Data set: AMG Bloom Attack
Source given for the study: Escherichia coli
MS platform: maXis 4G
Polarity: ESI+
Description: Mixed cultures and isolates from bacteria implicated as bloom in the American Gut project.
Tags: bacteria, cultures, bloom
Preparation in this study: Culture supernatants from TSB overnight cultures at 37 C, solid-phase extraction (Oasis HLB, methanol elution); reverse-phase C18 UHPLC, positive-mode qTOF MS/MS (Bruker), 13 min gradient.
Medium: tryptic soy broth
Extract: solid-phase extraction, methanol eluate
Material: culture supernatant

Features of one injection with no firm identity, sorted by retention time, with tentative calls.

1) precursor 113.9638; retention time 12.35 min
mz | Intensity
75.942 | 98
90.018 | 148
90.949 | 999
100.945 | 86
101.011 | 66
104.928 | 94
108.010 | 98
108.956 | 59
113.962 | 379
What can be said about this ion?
Probably not a sample metabolite as such: iron adduct ion, FeC2H4NO+. This scan alone may not settle the call. Confidence 0.94.

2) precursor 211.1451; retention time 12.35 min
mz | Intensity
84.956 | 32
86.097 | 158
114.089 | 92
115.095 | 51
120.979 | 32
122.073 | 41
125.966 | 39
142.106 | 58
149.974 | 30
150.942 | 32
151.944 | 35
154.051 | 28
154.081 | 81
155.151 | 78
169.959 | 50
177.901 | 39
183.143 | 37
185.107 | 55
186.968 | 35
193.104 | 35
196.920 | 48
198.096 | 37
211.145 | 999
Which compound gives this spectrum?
Ion formula C11H19N2O2+; adduct and structure open. This scan alone may not settle the call.

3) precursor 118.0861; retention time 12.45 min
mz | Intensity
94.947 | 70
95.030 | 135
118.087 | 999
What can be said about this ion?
Best ion formula, uncertain: C5H12NO2+.

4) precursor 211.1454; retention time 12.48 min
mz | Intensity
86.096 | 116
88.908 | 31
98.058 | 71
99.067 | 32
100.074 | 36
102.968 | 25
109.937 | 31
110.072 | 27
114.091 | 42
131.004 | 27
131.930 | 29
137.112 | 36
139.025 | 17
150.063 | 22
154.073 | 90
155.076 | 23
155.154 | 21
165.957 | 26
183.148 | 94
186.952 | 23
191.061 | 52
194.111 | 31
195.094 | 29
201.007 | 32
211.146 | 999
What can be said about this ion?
Tentatively Cyclo(proline-leucine), CC(C)CC1NC(=O)C2CCCN2C1=O or a related isomer (C11H18N2O2, [M+H]+).

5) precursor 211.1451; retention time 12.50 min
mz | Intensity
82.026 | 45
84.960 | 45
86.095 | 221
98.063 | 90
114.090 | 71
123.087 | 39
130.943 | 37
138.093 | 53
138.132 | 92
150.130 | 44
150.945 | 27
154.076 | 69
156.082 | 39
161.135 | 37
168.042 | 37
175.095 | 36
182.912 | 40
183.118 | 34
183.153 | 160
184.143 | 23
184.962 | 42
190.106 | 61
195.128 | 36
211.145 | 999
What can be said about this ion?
Tentatively Cyclo(proline-leucine), CC(C)CC1NC(=O)C2CCCN2C1=O or a related isomer (C11H18N2O2, [M+H]+).

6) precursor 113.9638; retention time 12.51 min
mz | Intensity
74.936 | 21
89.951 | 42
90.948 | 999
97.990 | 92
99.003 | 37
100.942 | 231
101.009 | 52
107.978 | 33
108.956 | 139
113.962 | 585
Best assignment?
Probably not a sample metabolite as such: iron adduct ion, FeC2H4NO+. Confidence 0.96.

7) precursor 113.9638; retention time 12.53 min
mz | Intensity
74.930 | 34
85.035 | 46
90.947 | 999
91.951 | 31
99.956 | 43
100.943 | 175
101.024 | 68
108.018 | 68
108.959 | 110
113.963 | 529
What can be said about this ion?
Probably not a sample metabolite as such: iron adduct ion, FeC2H4NO+. Confidence 0.96.

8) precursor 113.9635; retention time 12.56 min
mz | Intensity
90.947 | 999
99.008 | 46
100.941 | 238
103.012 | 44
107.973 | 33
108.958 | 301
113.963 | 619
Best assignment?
Likely inorganic or metal-containing ion. Confidence 0.80.
